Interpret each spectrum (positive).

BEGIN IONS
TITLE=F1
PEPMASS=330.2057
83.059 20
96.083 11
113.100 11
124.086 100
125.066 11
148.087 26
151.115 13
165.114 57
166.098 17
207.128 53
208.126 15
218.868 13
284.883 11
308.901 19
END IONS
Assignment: Small ions: 124.086 C6H10N3+, 83.059 C4H7N2+. No formula scored well. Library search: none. Retention time: 607 s.

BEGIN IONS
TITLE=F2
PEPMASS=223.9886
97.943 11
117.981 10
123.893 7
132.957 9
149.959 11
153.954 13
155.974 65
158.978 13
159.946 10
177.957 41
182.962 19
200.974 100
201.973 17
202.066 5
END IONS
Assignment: Reads as inorganic or metal-containing ion. This scan alone may not settle the call. Retention time: 608 s.

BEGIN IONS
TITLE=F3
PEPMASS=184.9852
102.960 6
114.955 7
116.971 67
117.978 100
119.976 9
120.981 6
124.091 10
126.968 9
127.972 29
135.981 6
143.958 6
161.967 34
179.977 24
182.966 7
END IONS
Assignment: Reads as inorganic or metal-containing ion. Retention time: 611 s.

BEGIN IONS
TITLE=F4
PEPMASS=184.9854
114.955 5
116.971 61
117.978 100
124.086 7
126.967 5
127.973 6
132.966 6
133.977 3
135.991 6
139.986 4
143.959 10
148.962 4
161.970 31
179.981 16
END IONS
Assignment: Reads as inorganic or metal-containing ion. Retention time: 612 s.

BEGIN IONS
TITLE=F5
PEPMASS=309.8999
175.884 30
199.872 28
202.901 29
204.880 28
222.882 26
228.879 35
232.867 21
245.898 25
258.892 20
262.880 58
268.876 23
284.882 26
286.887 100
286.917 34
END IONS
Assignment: Reads as inorganic or metal-containing ion. Retention time: 613 s.

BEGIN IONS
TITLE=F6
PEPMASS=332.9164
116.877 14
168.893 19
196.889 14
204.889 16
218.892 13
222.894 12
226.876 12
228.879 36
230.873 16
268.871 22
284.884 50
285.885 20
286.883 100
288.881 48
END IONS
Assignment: Reads as inorganic or metal-containing ion. Retention time: 613 s.

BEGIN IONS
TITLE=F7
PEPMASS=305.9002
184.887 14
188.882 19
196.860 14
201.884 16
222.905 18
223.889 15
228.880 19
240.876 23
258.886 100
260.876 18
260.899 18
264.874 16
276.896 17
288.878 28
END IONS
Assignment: Reads as inorganic or metal-containing ion. Retention time: 614 s.

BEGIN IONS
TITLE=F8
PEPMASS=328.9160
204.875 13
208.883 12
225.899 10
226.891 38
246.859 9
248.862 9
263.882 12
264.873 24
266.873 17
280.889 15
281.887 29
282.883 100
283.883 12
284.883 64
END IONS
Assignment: Reads as inorganic or metal-containing ion. Retention time: 616 s.

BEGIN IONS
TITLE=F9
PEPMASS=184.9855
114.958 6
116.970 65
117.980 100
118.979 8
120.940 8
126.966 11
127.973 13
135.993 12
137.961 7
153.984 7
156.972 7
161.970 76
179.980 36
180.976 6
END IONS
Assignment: Reads as inorganic or metal-containing ion. Retention time: 616 s.

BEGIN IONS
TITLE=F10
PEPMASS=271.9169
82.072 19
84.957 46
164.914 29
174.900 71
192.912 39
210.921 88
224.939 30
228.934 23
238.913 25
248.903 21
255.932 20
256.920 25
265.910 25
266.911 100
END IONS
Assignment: Reads as inorganic or metal-containing ion. Retention time: 618 s.

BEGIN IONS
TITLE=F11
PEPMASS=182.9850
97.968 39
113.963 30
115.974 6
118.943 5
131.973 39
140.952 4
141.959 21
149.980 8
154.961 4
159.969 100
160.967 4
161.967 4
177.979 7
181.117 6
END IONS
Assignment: Reads as inorganic or metal-containing ion. Retention time: 618 s.

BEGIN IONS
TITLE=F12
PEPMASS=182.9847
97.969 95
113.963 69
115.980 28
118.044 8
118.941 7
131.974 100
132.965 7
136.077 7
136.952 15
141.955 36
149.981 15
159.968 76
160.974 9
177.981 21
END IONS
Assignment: Reads as inorganic or metal-containing ion. Retention time: 619 s.

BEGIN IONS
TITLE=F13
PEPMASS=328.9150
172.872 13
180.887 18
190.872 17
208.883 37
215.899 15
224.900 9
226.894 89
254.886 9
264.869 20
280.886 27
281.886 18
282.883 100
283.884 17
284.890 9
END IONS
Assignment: Reads as inorganic or metal-containing ion. Retention time: 619 s.

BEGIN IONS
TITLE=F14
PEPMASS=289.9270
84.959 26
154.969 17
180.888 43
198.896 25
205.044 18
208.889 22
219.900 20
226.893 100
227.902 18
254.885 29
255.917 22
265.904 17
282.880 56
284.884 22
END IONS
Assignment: Reads as inorganic or metal-containing ion. Retention time: 620 s.

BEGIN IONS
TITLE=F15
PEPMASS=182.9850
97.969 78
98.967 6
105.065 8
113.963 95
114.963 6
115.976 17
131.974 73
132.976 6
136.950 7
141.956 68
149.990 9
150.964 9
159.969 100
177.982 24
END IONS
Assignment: Reads as inorganic or metal-containing ion. Retention time: 621 s.

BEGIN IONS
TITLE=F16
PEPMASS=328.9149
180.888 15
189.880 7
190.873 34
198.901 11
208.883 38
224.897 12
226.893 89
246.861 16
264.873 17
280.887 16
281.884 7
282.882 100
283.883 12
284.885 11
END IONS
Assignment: Reads as inorganic or metal-containing ion. Retention time: 621 s.

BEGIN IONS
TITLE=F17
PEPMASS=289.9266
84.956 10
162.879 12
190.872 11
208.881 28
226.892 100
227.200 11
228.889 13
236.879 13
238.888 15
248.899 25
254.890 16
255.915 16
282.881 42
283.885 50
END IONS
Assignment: Reads as inorganic or metal-containing ion. Retention time: 621 s.

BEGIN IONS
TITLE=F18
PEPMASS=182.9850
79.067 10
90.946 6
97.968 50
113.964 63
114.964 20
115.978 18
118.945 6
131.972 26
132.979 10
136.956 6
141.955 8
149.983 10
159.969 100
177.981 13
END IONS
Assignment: Reads as inorganic or metal-containing ion. Retention time: 622 s.

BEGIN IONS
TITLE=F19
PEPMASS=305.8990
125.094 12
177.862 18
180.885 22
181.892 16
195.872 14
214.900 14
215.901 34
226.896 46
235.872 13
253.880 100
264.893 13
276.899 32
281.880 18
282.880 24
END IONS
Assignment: Reads as inorganic or metal-containing ion. Retention time: 622 s.

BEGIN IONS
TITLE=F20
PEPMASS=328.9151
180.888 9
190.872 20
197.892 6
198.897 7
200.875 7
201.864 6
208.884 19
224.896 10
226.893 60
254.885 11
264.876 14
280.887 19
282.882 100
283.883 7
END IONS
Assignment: Reads as inorganic or metal-containing ion. Retention time: 622 s.

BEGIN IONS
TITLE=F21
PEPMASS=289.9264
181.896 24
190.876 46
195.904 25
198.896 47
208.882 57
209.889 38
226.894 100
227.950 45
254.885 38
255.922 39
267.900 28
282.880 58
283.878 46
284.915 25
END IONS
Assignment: Reads as inorganic or metal-containing ion. Retention time: 623 s.

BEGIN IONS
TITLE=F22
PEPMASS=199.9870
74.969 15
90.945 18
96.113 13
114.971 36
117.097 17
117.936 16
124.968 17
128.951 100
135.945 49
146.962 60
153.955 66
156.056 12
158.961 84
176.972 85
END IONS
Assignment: Reads as inorganic or metal-containing ion. Retention time: 624 s.

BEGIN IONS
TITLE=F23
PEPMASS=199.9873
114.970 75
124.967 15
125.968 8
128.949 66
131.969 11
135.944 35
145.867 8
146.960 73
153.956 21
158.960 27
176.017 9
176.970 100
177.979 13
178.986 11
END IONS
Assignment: Reads as inorganic or metal-containing ion. Retention time: 624 s.

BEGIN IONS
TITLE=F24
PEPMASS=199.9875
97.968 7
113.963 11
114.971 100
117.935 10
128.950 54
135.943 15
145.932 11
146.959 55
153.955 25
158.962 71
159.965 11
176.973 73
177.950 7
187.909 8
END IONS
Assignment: Reads as inorganic or metal-containing ion. Retention time: 625 s.

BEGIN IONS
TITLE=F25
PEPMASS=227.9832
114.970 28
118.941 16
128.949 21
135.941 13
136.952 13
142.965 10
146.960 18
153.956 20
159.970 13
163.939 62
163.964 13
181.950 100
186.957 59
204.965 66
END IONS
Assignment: Reads as inorganic or metal-containing ion. Retention time: 626 s.

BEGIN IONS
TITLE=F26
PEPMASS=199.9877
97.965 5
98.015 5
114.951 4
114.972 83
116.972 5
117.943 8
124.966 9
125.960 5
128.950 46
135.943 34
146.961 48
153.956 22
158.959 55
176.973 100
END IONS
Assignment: Reads as inorganic or metal-containing ion. Retention time: 626 s.

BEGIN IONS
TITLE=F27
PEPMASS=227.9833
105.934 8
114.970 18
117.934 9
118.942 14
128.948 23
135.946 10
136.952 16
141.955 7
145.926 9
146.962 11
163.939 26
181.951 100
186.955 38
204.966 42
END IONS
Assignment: Reads as inorganic or metal-containing ion. Retention time: 626 s.

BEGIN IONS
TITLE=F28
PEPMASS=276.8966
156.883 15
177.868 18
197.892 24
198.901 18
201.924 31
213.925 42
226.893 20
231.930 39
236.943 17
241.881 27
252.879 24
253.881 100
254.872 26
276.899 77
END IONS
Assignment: Reads as inorganic or metal-containing ion. Retention time: 627 s.

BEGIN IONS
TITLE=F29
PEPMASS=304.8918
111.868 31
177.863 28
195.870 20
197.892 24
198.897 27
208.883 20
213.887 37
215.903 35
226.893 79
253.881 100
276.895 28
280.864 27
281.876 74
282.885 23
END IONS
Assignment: Reads as inorganic or metal-containing ion. Retention time: 627 s.

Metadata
Organism or sample type: Homo sapiens
Mass spectrometer: maXis
Study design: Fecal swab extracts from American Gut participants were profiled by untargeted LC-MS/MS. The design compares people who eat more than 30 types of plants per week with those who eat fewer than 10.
Extract: 90% ethanol-water
Material: feces (swab extract)
Dataset: AMG Veg 500 09222016
